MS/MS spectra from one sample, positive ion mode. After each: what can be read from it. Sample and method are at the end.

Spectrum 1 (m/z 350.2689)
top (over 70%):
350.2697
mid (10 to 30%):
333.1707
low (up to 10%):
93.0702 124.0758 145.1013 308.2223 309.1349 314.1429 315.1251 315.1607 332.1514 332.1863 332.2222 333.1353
Tentative composition C21H36NO3+. RT = 300 s

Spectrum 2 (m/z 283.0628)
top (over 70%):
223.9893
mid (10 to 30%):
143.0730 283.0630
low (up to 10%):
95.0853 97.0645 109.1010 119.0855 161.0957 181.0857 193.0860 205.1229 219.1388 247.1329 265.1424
Losses from the precursor: C3H9N to 223.9893. Candidate ion formulas, none certain: C16H12ClN2O+, score 0.64. If right, neutral C16H11ClN2O, [M+H]+. RT = 327 s

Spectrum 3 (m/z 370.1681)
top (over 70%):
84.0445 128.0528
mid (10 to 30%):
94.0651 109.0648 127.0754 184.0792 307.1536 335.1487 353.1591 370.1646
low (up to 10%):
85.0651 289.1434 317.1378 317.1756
Low-mass fragments fit 127.0754 C7H11O2+, 109.0648 C7H9O+, 94.0651 C6H8N+, 85.0651 C5H9O+, 84.0445 C4H6NO+. Often a marker: 84.0445 (glutamate or glutamine fragment); isomers are possible. Candidate ion formulas, none certain: C18H28NO5S+, score 0.44. RT = 381 s

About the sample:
Source given for the study: environmental samples
MS platform: Q Exactive
Study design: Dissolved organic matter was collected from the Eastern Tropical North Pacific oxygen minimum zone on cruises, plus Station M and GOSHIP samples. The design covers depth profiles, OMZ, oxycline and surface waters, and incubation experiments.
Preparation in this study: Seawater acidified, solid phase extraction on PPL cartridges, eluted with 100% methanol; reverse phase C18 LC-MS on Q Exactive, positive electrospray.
Extract: solid phase extraction (PPL), methanol
Material: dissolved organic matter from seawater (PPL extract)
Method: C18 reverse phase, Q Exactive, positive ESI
Title: Lab ETNP 2017 and 2018
